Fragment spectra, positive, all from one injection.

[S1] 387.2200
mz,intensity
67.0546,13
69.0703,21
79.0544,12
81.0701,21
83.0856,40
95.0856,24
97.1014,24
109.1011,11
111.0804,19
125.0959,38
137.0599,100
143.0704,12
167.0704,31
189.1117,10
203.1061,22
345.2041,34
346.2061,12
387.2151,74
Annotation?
Small ions: 167.0704 C9H11O3+, 143.0704 C7H11O3+, 137.0599 C8H9O2+, 125.0959 C8H13O+, 111.0804 C7H11O+, 109.1011 C8H13+, 97.1014 C7H13+, 95.0856 C7H11+, 83.0856 C6H11+, 81.0701 C6H9+, 79.0544 C6H7+, 69.0703 C5H9+, 67.0546 C5H7+. Candidate ion formulas, none certain: C20H35O5S+ 0.28. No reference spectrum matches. Eluted at 5.2 min.

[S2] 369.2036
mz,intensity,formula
67.0546,5,C5H7+
69.0702,2,C5H9+
71.0858,2,C5H11+
79.0545,2,C6H7+
81.0700,4,C6H9+
93.0699,3,C7H9+
95.0855,6,C7H11+
99.0805,2,C6H11O+
107.0854,2,C8H11+
109.1012,5,C8H13+
119.0853,2,C9H11+
121.1009,2,C9H13+
125.0962,2,C8H13O+
133.1014,2,C10H13+
147.1167,2,C11H15+
277.2158,3,C18H29O2+ loss of C3HNaO2
337.1068,10,
369.2034,100,C21H30NaO4+ precursor
Best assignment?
Best ion formula, uncertain: C21H30NaO4+. Eluted at 5.1 min.

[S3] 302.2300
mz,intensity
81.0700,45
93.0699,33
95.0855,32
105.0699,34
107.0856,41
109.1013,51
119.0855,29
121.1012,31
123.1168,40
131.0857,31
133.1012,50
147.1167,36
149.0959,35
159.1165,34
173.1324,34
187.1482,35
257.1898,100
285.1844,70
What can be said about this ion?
Small ions: 95.0855 C7H11+, 93.0699 C7H9+, 81.0700 C6H9+. No formula scored well. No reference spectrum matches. Eluted at 4.9 min.

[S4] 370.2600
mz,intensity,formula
55.0547,38,C4H7+
67.0546,86,C5H7+
71.0859,34,C5H11+
79.0544,44,C6H7+
81.0700,100,C6H9+
83.0859,41,C6H11+
93.0698,57,C7H9+
95.0857,60,C7H11+
107.0855,42,C8H11+
109.1013,96,C8H13+
121.1013,38,C9H13+
125.0964,43,C8H13O+
133.1013,38,C10H13+
151.1115,38,C10H15O+
277.2162,81,C18H29O2+ loss of C2H7NO3
278.2198,43,
286.1173,74,
295.2265,56,C18H31O3+ loss of C2H5NO2
What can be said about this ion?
Best ion formula, uncertain: C20H36NO5+. Eluted at 5.2 min.

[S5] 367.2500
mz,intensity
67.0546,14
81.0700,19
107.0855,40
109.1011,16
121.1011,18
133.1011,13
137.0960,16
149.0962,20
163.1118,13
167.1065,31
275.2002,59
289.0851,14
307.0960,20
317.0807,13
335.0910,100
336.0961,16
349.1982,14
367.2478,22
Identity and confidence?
Small ions: 163.1118 C11H15O+, 149.0962 C10H13O+, 137.0960 C9H13O+, 133.1011 C10H13+, 121.1011 C9H13+, 109.1011 C8H13+, 107.0855 C8H11+, 81.0700 C6H9+, 67.0546 C5H7+. No formula scored well. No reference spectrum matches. Eluted at 4.9 min.

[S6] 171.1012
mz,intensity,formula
55.0547,93,C4H7+
67.0546,16,C5H7+
69.0702,20,C5H9+
72.0446,26,
79.0544,28,C6H7+ loss of C3H8O3
81.0701,19,C6H9+ loss of C3H6O3
83.0857,67,C6H11+ loss of C3H4O3
89.0710,33,
97.1012,89,C7H13+ loss of C2H2O3
107.0855,26,C8H11+ loss of CH2O2 + H2O
107.9505,16,
125.0961,25,C8H13O+ loss of CH2O2
125.9611,17,
129.0700,14,
130.9664,34,
143.0856,29,
148.9771,100,
156.0935,14,
Annotation?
Composition C9H15O3+; not identified further. Class: Lactones. Eluted at 5.0 min.

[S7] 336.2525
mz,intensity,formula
71.0858,38,C5H11+
81.0701,49,C6H9+
93.0700,54,C7H9+
95.0856,49,C7H11+
107.0855,55,C8H11+
109.1012,43,C8H13+
119.0855,45,C9H11+
121.1009,62,C9H13+
133.1012,52,C10H13+
147.1167,52,C11H15+
159.1166,48,C12H15+
201.1634,47,C15H21+
271.2037,36,
273.2207,37,C19H29O+ loss of CH5NO2
301.2152,55,C20H29O2+ loss of H2O + NH3
317.2101,77,
318.2127,66,
319.2255,100,
What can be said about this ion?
Composition C20H34NO3+; not identified further. Eluted at 5.1 min.

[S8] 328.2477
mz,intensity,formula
81.0700,43,C6H9+
95.0855,57,C7H11+
107.0856,56,C8H11+
121.0284,40,C7H5O2+
121.1014,36,C9H13+
123.0805,34,C8H11O+
125.0962,33,C8H13O+
161.0598,53,C10H9O2+
187.1118,64,
201.0910,54,
227.1070,41,
267.1743,68,
268.1778,46,
269.1895,34,
275.2003,100,C18H27O2+ loss of 2 H2O + NH3
283.1691,49,
293.2107,42,C18H29O3+ loss of H2O + NH3
297.1849,42,
Which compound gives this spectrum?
Best ion formula, uncertain: C18H34NO4+. Eluted at 5.2 min.

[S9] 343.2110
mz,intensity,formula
67.0546,30,C5H7+
81.0700,23,C6H9+
93.0700,23,C7H9+
95.0854,36,C7H11+
97.1009,24,C7H13+
99.0804,22,C6H11O+
107.0855,24,C8H11+
109.1012,44,C8H13+
121.1011,19,C9H13+
125.0961,27,C8H13O+
133.1012,19,C10H13+
155.1062,34,C9H15O2+
163.1107,22,C11H15O+
189.1119,21,C9H17O4+
227.1270,29,C12H19O4+
279.1375,55,
297.1478,100,
325.1431,60,
What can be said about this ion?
Best ion formula, uncertain: C18H31O6+. Eluted at 4.9 min.

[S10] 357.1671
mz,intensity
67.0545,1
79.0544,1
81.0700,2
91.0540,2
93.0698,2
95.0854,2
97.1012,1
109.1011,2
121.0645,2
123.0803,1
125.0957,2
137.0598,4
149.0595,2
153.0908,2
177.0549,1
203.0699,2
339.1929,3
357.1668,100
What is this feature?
Small ions: 137.0598 C8H9O2+, 125.0957 C8H13O+, 123.0803 C8H11O+, 121.0645 C8H9O+, 109.1011 C8H13+, 97.1012 C7H13+, 95.0854 C7H11+, 93.0698 C7H9+, 91.0540 C7H7+, 81.0700 C6H9+, 79.0544 C6H7+, 67.0545 C5H7+. Often a marker: 91.0540 (benzyl or tropylium); isomers are possible. No formula scored well. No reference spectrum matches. Eluted at 5.0 min.

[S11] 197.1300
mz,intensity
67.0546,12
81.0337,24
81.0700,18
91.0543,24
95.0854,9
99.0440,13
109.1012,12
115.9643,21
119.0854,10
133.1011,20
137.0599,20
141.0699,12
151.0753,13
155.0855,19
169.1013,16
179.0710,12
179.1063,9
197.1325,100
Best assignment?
Small ions: 151.0753 C9H11O2+, 137.0599 C8H9O2+, 133.1011 C10H13+, 119.0854 C9H11+, 109.1012 C8H13+, 99.0440 C5H7O2+, 95.0854 C7H11+, 91.0543 C7H7+, 81.0700 C6H9+, 81.0337 C5H5O+, 67.0546 C5H7+. Often a marker: 91.0543 (benzyl or tropylium); isomers are possible. No formula scored well. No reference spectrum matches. Eluted at 4.9 min.

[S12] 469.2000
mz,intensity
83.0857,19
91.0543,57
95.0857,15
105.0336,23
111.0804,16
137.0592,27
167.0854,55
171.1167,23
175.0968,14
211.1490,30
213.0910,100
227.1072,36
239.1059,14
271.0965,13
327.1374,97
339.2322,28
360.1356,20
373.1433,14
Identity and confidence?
Candidate ion formulas, none certain: C30H29O5+ 0.88. Assuming C30H29O5+: fragments: 373.1433 C24H21O4+, 327.1374 C23H19O2+, 271.0965 C16H15O4+, 239.1059 C16H15O2+, 227.1072 C15H15O2+, 213.0910 C14H13O2+, 211.1490 C16H19+, 175.0968 C8H15O4+, 171.1167 C13H15+, 167.0854 C13H11+, 137.0592 C8H9O2+, 111.0804 C7H11O+, 105.0336 C7H5O+, 95.0857 C7H11+, 91.0543 C7H7+, 83.0857 C6H11+. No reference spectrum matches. Eluted at 5.3 min.

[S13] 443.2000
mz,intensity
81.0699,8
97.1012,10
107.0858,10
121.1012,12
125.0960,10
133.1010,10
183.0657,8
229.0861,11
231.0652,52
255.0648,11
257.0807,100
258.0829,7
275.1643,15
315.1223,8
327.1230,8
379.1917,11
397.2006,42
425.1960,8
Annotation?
Small ions: 133.1010 C10H13+, 125.0960 C8H13O+, 121.1012 C9H13+, 107.0858 C8H11+, 97.1012 C7H13+, 81.0699 C6H9+. No formula scored well. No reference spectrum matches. Eluted at 5.0 min.

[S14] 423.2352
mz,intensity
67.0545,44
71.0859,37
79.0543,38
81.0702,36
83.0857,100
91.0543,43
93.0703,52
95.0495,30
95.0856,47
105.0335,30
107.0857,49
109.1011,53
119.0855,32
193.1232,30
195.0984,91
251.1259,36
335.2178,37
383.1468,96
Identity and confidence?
Small ions: 119.0855 C9H11+, 109.1011 C8H13+, 107.0857 C8H11+, 95.0856 C7H11+, 95.0495 C6H7O+, 93.0703 C7H9+, 91.0543 C7H7+, 83.0857 C6H11+, 81.0702 C6H9+, 79.0543 C6H7+, 71.0859 C5H11+, 67.0545 C5H7+. Often a marker: 91.0543 (benzyl or tropylium); isomers are possible. No formula scored well. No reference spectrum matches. Eluted at 5.3 min.

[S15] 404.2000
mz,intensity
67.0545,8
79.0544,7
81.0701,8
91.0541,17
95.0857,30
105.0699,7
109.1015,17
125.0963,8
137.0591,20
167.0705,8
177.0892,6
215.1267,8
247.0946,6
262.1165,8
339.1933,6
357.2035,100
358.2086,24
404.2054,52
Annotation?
Small ions: 167.0705 C9H11O3+, 125.0963 C8H13O+, 109.1015 C8H13+, 105.0699 C8H9+, 95.0857 C7H11+, 91.0541 C7H7+, 81.0701 C6H9+, 79.0544 C6H7+, 67.0545 C5H7+. Often a marker: 91.0541 (benzyl or tropylium); isomers are possible. Candidate ion formulas, none certain: C21H30N3O3S+ 0.09. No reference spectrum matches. Eluted at 4.9 min.

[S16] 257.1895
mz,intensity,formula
117.0698,9,C9H9+
129.0697,9,C10H9+
131.0491,69,C9H7O+
131.0855,15,C10H11+
143.0855,10,C11H11+
145.1011,32,C11H13+
153.0182,100,
157.1011,16,C12H13+
159.1167,28,C12H15+ loss of C6H10O
169.1012,11,C13H13+ loss of C5H12O
171.1167,20,C13H15+ loss of C5H10O
173.1324,13,C13H17+ loss of C5H8O
183.1168,11,C14H15+ loss of C4H10O
185.1324,46,C14H17+ loss of C4H8O
197.1324,9,C15H17+ loss of C3H8O
211.1480,26,C16H19+ loss of C2H6O
239.1794,21,C18H23+ loss of H2O
257.1898,64,C18H25O+ precursor
Which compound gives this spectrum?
Composition C18H25O+; not identified further. Eluted at 5.0 min.

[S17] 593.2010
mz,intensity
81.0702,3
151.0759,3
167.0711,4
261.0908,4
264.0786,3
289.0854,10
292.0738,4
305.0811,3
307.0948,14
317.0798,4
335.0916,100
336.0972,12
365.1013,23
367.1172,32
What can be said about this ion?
No formula scored well. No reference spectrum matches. Eluted at 5.0 min.

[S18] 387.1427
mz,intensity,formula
67.0545,9,C5H7+
81.0700,10,C6H9+
95.0855,10,C7H11+
97.1012,7,C7H13+
107.0491,8,C7H7O+
107.0856,9,C8H11+
125.0962,12,C8H13O+
137.0597,78,C8H9O2+
151.0391,8,C8H7O3+
167.0703,22,C9H11O3+
181.0492,19,C9H9O4+
187.0758,13,C12H11O2+
191.0704,13,C11H11O3+
219.1013,29,C13H15O3+
227.1280,8,
315.1580,38,C19H23O4+ loss of C2O3
347.1852,100,
357.1327,11,C20H21O6+ loss of CH2O
Annotation?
Composition C21H23O7+; not identified further. This scan alone may not settle the call. Eluted at 4.9 min.

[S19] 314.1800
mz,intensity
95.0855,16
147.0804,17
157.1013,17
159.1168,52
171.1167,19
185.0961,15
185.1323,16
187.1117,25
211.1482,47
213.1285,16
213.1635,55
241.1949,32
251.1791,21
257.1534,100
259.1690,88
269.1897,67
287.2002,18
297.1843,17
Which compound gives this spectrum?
Small ions: 95.0855 C7H11+. No formula scored well. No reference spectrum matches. Eluted at 5.1 min.

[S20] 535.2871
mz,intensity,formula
57.0705,8,C4H9+
67.0545,10,C5H7+
81.0701,27,C6H9+
93.0698,14,C7H9+
95.0855,12,C7H11+
105.0700,11,C8H9+
109.1016,10,C8H13+
121.1011,9,C9H13+
123.0808,10,C8H11O+
125.0592,8,C7H9O2+
125.0957,25,C8H13O+
137.0595,13,C8H9O2+
151.1114,8,C10H15O+
225.0736,9,C9H14NaO5+
227.1275,9,C12H19O4+
293.2096,8,C16H30NaO3+
347.1844,10,C20H27O5+
535.2853,100,C27H44NaO9+ precursor
Which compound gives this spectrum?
Best ion formula, uncertain: C27H44NaO9+. Eluted at 5.1 min.

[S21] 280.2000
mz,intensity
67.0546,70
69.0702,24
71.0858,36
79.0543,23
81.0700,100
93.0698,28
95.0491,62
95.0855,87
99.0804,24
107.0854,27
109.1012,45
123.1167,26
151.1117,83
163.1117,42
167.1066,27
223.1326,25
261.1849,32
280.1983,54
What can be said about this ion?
Small ions: 167.1066 C10H15O2+, 163.1117 C11H15O+, 151.1117 C10H15O+, 123.1167 C9H15+, 109.1012 C8H13+, 107.0854 C8H11+, 99.0804 C6H11O+, 95.0855 C7H11+, 95.0491 C6H7O+, 93.0698 C7H9+, 81.0700 C6H9+, 79.0543 C6H7+, 71.0858 C5H11+, 69.0702 C5H9+, 67.0546 C5H7+. No formula scored well. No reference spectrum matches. Eluted at 5.0 min.

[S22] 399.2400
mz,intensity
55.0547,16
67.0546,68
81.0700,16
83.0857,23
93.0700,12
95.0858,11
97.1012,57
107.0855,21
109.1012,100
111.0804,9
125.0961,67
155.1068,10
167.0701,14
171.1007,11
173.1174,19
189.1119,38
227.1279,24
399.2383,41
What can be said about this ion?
Small ions: 173.1174 C9H17O3+, 155.1068 C9H15O2+, 125.0961 C8H13O+, 111.0804 C7H11O+, 109.1012 C8H13+, 107.0855 C8H11+, 97.1012 C7H13+, 95.0858 C7H11+, 93.0700 C7H9+, 83.0857 C6H11+, 81.0700 C6H9+, 67.0546 C5H7+, 55.0547 C4H7+. No formula scored well. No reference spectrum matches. Eluted at 4.9 min.

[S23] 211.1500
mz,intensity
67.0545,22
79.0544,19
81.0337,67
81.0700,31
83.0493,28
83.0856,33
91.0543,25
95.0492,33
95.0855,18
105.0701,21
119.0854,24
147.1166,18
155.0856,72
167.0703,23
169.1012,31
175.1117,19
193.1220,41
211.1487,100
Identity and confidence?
Small ions: 169.1012 C13H13+, 155.0856 C12H11+, 105.0701 C8H9+, 95.0855 C7H11+, 91.0543 C7H7+, 83.0856 C6H11+, 81.0700 C6H9+, 79.0544 C6H7+, 67.0545 C5H7+. Often a marker: 91.0543 (benzyl or tropylium); isomers are possible. No formula scored well. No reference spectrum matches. Eluted at 5.1 min.

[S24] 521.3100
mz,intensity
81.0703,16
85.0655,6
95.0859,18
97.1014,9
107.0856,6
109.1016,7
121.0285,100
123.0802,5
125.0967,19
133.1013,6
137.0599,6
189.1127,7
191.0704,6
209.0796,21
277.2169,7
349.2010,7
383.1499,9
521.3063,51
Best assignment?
Small ions: 137.0599 C8H9O2+, 133.1013 C10H13+, 123.0802 C8H11O+, 109.1016 C8H13+, 107.0856 C8H11+, 97.1014 C7H13+, 95.0859 C7H11+, 81.0703 C6H9+. No formula scored well. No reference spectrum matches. Eluted at 5.2 min.

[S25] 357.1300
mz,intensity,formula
81.0702,45,C6H9+
91.0544,47,C7H7+
93.0699,40,C7H9+
95.0855,80,C7H11+
105.0698,73,C8H9+
107.0491,39,C7H7O+
109.1011,53,C8H13+
121.0648,37,C8H9O+
123.0806,45,C8H11O+
137.0598,83,C8H9O2+
139.0755,35,C8H11O2+
149.0599,42,C9H9O2+
151.0755,49,C9H11O2+
167.0706,47,C9H11O3+
169.0861,33,C9H13O3+
203.0707,51,C12H11O3+
339.1925,60,
357.1307,100,C18H22NaO6+ precursor
What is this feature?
Best ion formula, uncertain: C18H22NaO6+. Eluted at 4.9 min.

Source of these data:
MS platform: Q Exactive
Preparation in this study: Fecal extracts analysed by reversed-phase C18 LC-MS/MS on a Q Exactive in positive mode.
Run details: run type: medium control
Dataset: ONR Primary - Rat - fecal
